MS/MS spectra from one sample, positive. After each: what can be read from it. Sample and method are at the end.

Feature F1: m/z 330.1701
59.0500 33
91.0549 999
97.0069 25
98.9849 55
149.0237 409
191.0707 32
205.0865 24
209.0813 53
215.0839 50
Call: [M+NH4]+ of C19H20O4; probably Benzyl butyl phthalate, CCCCOC(=O)c1ccccc1C(=O)OCc1ccccc1 or a near isomer. The spectrum may be mixed. Retention time: 1.6 min. Energy setting: 27.5.
Peak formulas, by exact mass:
  91.0549 C7H7+
  149.0237 C8H5O3+
  209.0813 C11H13O4+
Chance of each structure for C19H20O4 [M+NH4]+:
  Benzyl butyl phthalate, CCCCOC(=O)c1ccccc1C(=O)OCc1ccccc1 0.81
  none of these 0.19

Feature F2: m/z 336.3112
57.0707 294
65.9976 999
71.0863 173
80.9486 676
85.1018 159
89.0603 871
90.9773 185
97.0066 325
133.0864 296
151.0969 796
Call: Best ion formula, uncertain: C18H42NO4+. Likely class: Organooxygen compounds. The spectrum may be mixed. Retention time: 1.8 min. Energy setting: 27.5.
Peak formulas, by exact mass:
  57.0707 C4H9+
  71.0863 C5H11+
  85.1018 C6H13+
  151.0969 C6H15O4+

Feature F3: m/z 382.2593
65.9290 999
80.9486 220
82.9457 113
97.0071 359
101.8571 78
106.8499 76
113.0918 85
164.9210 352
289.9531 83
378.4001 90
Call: Best ion formula, uncertain: C21H36NO5+. A better scan would help confirm this. Much of the strong signal is not assigned to this ion. Retention time: 1.6 min. Energy setting: 27.5.

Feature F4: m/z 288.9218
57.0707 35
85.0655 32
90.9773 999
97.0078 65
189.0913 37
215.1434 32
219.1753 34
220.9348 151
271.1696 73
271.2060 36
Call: Reads as inorganic or metal-containing ion. A better scan would help confirm this. Retention time: 1.7 min. Energy setting: 27.5.

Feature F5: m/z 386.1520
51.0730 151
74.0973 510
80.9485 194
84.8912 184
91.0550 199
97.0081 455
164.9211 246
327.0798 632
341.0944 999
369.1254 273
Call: Best ion formula, uncertain: C21H25NO4P+. Another ion of the same compound would help confirm this. Retention time: 1.6 min. Energy setting: 27.5.
Peak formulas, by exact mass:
  91.0550 C7H7+
  327.0798 C18H16O4P+ (loss of C3H9N)
  341.0944 C19H18O4P+ (loss of C2H7N)
  369.1254 C21H22O4P+ (loss of NH3)

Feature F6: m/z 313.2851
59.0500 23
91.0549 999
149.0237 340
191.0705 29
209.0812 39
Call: Best ion formula, uncertain: C18H37N2O2+. The spectrum may be mixed. Retention time: 1.8 min. Energy setting: 27.5.
Peak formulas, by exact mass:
  91.0549 C7H7+

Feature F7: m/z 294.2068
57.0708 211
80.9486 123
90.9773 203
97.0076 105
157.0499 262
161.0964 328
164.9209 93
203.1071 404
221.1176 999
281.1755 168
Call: Ion formula C17H28NO3+; adduct and structure open. A better scan would help confirm this. Retention time: 1.6 min. Energy setting: 27.5.
Peak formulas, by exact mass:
  57.0708 C4H9+
  161.0964 C11H13O+
  221.1176 C13H17O3+ (loss of C4H11N)

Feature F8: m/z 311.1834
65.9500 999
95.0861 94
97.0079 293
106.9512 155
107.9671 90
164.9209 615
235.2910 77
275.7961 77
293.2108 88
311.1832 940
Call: By mass alone: 95.0861 C7H11+. Retention time: 1.6 min. Energy setting: 27.5.

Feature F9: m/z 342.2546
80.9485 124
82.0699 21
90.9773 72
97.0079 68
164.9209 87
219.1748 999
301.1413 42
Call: Not annotated. The spectrum may be mixed. Retention time: 1.8 min. Energy setting: 27.5.

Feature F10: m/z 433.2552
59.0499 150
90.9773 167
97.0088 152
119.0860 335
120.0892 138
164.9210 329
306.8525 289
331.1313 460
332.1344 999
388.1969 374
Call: Losses from the precursor: C2H7N to 388.1969. By mass alone: 119.0860 C9H11+. Retention time: 1.6 min. Energy setting: 27.5.

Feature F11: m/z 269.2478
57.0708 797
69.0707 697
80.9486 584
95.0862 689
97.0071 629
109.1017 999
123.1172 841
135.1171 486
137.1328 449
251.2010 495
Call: Ion C17H33O2+, likely [M+H]+ of C17H32O2; structure open. Retention time: 1.8 min. Energy setting: 27.5.
Peak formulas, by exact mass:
  57.0708 C4H9+
  69.0707 C5H9+
  95.0862 C7H11+
  109.1017 C8H13+
  123.1172 C9H15+
  135.1171 C10H15+
  137.1328 C10H17+

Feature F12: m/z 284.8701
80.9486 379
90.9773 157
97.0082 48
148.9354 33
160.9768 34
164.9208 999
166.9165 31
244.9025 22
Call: Reads as inorganic or metal-containing ion. The spectrum may be mixed. Retention time: 1.7 min. Energy setting: 27.5.

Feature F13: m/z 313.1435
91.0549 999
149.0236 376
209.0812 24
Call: [M+H]+ of C19H20O4; probably Benzyl butyl phthalate, CCCCOC(=O)c1ccccc1C(=O)OCc1ccccc1 or a near isomer. Retention time: 1.7 min. Energy setting: 27.5.
Peak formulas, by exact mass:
  91.0549 C7H7+
  149.0236 C8H5O3+
Chance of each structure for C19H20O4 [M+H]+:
  Benzyl butyl phthalate, CCCCOC(=O)c1ccccc1C(=O)OCc1ccccc1 0.82
  none of these 0.18

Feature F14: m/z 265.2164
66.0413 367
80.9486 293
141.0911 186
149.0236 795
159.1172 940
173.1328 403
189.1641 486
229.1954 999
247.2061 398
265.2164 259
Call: Ion formula C17H29O2+; adduct and structure open. Retention time: 1.6 min. Energy setting: 27.5.

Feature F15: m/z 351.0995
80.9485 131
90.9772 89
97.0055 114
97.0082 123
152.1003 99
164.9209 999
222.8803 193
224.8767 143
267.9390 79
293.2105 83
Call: Ion formula C19H20KO4+; adduct and structure open. Another ion of the same compound would help confirm this. Much of the strong signal is not assigned to this ion. Retention time: 1.6 min. Energy setting: 27.5.

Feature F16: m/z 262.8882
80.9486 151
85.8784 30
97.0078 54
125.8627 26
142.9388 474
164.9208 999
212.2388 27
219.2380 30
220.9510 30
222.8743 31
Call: Reads as inorganic or metal-containing ion. Retention time: 1.8 min. Energy setting: 27.5.

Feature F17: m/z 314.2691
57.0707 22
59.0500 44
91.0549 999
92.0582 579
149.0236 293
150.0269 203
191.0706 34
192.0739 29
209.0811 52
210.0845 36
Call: Best ion formula, uncertain: C18H36NO3+. A better scan would help confirm this. The spectrum may be mixed. Retention time: 1.7 min. Energy setting: 27.5.

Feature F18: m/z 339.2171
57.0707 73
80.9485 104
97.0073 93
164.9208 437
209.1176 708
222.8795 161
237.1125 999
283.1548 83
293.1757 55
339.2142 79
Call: Best ion formula, uncertain: C19H31O5+. Retention time: 1.6 min. Energy setting: 27.5.
Peak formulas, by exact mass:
  57.0707 C4H9+
  209.1176 C12H17O3+
  237.1125 C13H17O4+
  283.1548 C15H23O5+ (loss of C4H8)
  293.1757 C17H25O4+ (loss of C2H6O)
  339.2142 precursor

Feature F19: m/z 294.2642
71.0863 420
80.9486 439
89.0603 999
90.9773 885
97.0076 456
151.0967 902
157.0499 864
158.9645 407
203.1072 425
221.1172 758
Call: Ion C15H36NO4+, likely [M+NH4]+ of C15H32O4; structure open. The spectrum may be mixed. Retention time: 1.8 min. Energy setting: 27.5.

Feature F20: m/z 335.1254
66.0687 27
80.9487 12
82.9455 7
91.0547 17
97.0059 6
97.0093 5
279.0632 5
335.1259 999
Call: Ion formula C19H20NaO4+; adduct and structure open. Another ion of the same compound would help confirm this. Retention time: 1.6 min. Energy setting: 27.5.

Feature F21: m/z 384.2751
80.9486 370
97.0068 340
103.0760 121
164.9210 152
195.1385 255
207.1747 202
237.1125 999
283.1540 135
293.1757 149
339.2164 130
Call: Losses from the precursor: C2H7N to 339.2164. By mass alone: 103.0760 C5H11O2+. Retention time: 1.6 min. Energy setting: 27.5.

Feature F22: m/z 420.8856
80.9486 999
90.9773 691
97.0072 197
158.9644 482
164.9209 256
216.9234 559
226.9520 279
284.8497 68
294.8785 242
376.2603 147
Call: Reads as inorganic or metal-containing ion. Retention time: 1.5 min. Energy setting: 27.5.

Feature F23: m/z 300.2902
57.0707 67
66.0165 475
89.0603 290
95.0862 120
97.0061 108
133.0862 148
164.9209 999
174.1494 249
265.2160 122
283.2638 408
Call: Best ion formula, uncertain: C18H38NO2+. Much of the strong signal is not assigned to this ion. The spectrum may be mixed. Retention time: 1.6 min. Energy setting: 27.5.

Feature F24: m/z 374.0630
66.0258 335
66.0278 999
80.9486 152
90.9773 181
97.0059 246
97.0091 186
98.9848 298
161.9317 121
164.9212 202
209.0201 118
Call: Reads as inorganic or metal-containing ion. A better scan would help confirm this. Retention time: 1.7 min. Energy setting: 27.5.

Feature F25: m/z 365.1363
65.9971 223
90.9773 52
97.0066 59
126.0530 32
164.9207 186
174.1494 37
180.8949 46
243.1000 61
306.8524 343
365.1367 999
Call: Ion formula C20H22NaO5+; adduct and structure open. Another ion of the same compound would help confirm this. Retention time: 1.5 min. Energy setting: 27.5.

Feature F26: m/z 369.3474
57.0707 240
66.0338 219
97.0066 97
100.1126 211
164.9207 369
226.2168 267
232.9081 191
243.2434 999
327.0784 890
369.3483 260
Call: Best ion formula, uncertain: C22H45N2O2+. Retention time: 1.7 min. Energy setting: 27.5.
Peak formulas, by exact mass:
  57.0707 C4H9+
  66.0338 C4H4N+
  100.1126 C6H14N+
  226.2168 C14H28NO+
  243.2434 C14H31N2O+
  369.3483 precursor
Chance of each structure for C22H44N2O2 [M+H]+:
  2-ethyl-N-[6-(2-ethylhexanoylamino)hexyl]hexanamide, CCCCC(CC)C(=O)NCCCCCCNC(=O)C(CC)CCCC 0.24
  CCCC(CCC)C(=O)NCCCCCCNC(=O)C(CCC)CCC (in silico) 0.05
  none of these 0.71

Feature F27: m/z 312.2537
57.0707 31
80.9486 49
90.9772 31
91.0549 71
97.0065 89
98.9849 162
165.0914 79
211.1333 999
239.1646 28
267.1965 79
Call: Ion C18H34NO3+, likely [M+NH4]+ of C18H30O3; structure open. The spectrum may be mixed. Retention time: 1.6 min. Energy setting: 27.5.
Peak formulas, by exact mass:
  91.0549 C7H7+
  165.0914 C10H13O2+
  211.1333 C12H19O3+
  267.1965 C16H27O3+ (loss of C2H7N)

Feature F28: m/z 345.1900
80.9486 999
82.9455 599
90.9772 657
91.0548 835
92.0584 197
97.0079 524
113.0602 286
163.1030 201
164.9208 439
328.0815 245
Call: By mass alone: 113.0602 C6H9O2+, 91.0548 C7H7+. Retention time: 1.7 min. Energy setting: 27.5.

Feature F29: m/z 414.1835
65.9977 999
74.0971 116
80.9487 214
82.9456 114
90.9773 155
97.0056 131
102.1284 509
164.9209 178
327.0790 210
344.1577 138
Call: By mass alone: 102.1284 C6H16N+. Formula candidates: C23H29NO4P+ 0.15. Retention time: 1.6 min. Energy setting: 27.5.

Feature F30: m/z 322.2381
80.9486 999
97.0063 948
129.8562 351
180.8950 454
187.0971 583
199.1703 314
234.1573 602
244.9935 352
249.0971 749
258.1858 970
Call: Best ion formula, uncertain: C19H32NO3+. Much of the strong signal is not assigned to this ion. Retention time: 1.5 min. Energy setting: 27.5.

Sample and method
Species: Homo sapiens
Mass spectrometer: Thermo Q Exactive Orbitrap
Study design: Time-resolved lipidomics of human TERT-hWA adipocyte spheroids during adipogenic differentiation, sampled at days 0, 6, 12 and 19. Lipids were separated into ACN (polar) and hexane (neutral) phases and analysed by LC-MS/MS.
This injection: treatment: adipogenic differentiation cocktail; time: day 0; method: ACN phase; reversed phase C18; positive mode; extract: ACN phase; strain: TERT-hWA; material: Adipocyte spheroids
Project: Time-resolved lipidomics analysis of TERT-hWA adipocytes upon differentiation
